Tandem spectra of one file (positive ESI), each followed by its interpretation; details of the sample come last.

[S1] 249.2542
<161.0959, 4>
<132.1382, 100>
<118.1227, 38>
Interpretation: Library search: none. No formula scored well. Low-mass fragments fit 132.1382 C7H18NO+, 118.1227 C6H16NO+. RT = 41.7 min

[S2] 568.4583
<568.4561, 31> <C33H62NO6+ precursor>
<394.3681, 5> <C25H48NO2+>
<368.3521, 100> <C23H46NO2+>
<328.3210, 4> <C20H42NO2+>
<311.2946, 9> <C20H39O2+>
<123.1169, 23> <C9H15+>
Interpretation: Likely formula C33H61NO6 ([M+H]+, ion C33H62NO6+). RT = 41.8 min.
Chance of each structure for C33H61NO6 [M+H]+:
- CCCCCCCCCCCCCCCCCC(=O)OCCN1C(C)(C)CC(OC(=O)CCC(=O)O)CC1(C)C (in silico), p=0.21
- none of these, p=0.79

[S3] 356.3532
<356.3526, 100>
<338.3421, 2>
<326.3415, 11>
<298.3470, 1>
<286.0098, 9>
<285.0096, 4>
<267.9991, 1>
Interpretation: Likely formula C22H45NO2 ([M+H]+, ion C22H46NO2+). RT = 41.8 min

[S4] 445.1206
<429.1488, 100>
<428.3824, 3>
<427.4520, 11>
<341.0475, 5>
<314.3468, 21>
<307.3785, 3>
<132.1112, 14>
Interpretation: Reads as siloxane background ion. A better scan would help confirm this. RT = 41.9 min

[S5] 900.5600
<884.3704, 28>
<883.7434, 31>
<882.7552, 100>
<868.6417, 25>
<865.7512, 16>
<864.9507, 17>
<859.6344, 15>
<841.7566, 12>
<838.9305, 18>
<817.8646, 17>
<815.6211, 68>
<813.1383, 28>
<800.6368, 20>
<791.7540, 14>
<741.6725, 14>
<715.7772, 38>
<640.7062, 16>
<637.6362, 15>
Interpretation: Best ion formula, uncertain: C47H83NO13P+. This ion alone may not settle the call. Much of the strong signal is not assigned to this ion. RT = 42.0 min

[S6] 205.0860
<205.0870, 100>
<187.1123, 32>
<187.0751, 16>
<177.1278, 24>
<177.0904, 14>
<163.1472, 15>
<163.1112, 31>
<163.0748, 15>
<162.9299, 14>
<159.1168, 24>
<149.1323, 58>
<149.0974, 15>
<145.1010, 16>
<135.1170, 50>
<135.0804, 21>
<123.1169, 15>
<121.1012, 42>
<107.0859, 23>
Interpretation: Ion formula C12H13O3+; adduct and structure open. RT = 42.1 min

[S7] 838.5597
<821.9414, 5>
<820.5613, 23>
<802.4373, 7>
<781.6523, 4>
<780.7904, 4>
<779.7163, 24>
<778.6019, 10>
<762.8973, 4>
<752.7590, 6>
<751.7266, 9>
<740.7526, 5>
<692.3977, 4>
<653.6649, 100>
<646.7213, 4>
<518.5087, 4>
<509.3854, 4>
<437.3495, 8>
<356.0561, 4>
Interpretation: Ion formula C46H81NO10P+; adduct and structure open. A better scan would help confirm this. Much of the strong signal is not assigned to this ion. RT = 42.3 min

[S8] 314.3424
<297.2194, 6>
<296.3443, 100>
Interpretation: Best ion formula, uncertain: C20H44NO+. Much of the strong signal is not assigned to this ion. RT = 42.3 min

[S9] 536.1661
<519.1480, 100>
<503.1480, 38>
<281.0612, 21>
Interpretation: Reads as siloxane background ion. A better scan would help confirm this. RT = 42.4 min

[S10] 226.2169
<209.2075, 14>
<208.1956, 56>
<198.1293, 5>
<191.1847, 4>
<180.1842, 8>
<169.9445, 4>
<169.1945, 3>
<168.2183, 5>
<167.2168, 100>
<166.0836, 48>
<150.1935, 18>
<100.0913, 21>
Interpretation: Best ion formula, uncertain: C14H28NO+. A better scan would help confirm this. Much of the strong signal is not assigned to this ion. RT = 42.4 min

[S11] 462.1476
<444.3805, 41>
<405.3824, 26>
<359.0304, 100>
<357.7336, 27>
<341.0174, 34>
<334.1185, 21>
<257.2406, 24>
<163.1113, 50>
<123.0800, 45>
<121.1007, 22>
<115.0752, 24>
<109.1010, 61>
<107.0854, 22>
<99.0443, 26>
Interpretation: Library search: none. No formula scored well. Low-mass fragments fit 121.1007 C9H13+, 109.1010 C8H13+, 107.0854 C8H11+. RT = 42.5 min

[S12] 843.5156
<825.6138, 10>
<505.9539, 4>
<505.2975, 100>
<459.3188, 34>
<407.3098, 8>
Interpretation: Best ion formula, uncertain: C46H77NaO10P+. A better scan would help confirm this. RT = 42.5 min

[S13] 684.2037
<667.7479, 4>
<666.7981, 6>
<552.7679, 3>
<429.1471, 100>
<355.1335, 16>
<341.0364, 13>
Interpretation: Reads as siloxane background ion. A better scan would help confirm this. RT = 42.6 min

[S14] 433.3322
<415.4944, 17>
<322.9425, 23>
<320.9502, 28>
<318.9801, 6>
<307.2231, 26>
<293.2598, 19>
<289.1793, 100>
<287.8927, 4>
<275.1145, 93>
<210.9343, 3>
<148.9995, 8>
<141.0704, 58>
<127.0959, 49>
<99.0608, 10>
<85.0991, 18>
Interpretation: Best ion formula, uncertain: C27H45O4+. Much of the strong signal is not assigned to this ion. RT = 42.6 min

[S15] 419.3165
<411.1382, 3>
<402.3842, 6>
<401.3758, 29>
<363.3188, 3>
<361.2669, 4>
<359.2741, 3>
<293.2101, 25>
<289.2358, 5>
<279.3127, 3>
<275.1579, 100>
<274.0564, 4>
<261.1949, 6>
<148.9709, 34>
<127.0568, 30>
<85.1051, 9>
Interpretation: Best ion formula, uncertain: C26H43O4+. Much of the strong signal is not assigned to this ion. RT = 42.6 min

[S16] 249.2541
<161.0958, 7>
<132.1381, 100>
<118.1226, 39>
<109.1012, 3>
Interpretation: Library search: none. No formula scored well. Low-mass fragments fit 132.1381 C7H18NO+, 118.1226 C6H16NO+. RT = 42.7 min

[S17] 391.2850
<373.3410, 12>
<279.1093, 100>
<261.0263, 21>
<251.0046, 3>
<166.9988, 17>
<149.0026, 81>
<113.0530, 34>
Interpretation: Best ion formula, uncertain: C24H39O4+. A better scan would help confirm this. Much of the strong signal is not assigned to this ion. RT = 42.8 min

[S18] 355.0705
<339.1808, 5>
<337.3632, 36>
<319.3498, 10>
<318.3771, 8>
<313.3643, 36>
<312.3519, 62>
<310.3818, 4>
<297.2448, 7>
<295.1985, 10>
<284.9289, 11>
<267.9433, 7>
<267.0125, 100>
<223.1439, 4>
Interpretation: Reads as siloxane background ion. A better scan would help confirm this. RT = 42.8 min

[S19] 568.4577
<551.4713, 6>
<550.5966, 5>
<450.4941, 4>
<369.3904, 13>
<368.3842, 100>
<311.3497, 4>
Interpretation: Best ion formula, uncertain: C33H62NO6+. A better scan would help confirm this. RT = 42.8 min

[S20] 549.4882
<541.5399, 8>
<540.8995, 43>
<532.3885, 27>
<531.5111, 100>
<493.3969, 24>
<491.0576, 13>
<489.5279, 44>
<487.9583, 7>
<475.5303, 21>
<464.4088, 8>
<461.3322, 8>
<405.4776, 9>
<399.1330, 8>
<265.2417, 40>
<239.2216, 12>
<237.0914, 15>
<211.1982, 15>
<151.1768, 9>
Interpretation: Ion formula C35H65O4+; adduct and structure open. A better scan would help confirm this. Much of the strong signal is not assigned to this ion. RT = 42.9 min

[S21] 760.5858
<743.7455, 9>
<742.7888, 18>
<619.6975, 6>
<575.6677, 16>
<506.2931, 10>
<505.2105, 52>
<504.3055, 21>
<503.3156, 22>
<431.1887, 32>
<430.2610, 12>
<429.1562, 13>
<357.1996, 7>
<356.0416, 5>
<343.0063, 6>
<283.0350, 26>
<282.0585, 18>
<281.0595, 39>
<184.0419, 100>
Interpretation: Ion formula C42H83NO8P+; adduct and structure open. RT = 42.9 min

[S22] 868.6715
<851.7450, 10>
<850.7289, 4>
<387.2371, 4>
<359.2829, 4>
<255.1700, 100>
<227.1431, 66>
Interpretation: Ion formula C46H94NO13+; adduct and structure open. A better scan would help confirm this. Much of the strong signal is not assigned to this ion. RT = 43.0 min

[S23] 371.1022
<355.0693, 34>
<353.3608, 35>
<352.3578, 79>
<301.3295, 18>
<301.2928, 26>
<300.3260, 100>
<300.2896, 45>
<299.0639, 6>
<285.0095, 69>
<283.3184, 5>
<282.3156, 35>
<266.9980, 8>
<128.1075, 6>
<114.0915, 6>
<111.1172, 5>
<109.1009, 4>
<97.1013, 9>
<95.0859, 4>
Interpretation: Reads as siloxane background ion. A better scan would help confirm this. RT = 43.1 min

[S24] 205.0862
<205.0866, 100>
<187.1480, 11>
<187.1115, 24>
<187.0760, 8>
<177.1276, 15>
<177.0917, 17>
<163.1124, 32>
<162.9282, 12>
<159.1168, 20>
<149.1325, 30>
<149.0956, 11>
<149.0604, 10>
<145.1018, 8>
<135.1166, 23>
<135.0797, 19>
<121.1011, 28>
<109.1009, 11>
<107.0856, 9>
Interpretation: Best ion formula, uncertain: C12H13O3+. RT = 43.1 min

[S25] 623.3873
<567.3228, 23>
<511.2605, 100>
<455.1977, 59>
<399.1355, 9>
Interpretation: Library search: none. Ranked ion formulas (unconfirmed): C45H51O2+ (100% of fragment height). Mass differences fit C4H8 to 567.3228. RT = 43.2 min

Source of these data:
Organism: Homo sapiens
MS platform: LTQ Orbitrap Velos
Method: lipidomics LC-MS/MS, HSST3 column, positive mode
Material: primary lung fibroblasts
Treatment: mock infection (control)
Time: 12 h
Title: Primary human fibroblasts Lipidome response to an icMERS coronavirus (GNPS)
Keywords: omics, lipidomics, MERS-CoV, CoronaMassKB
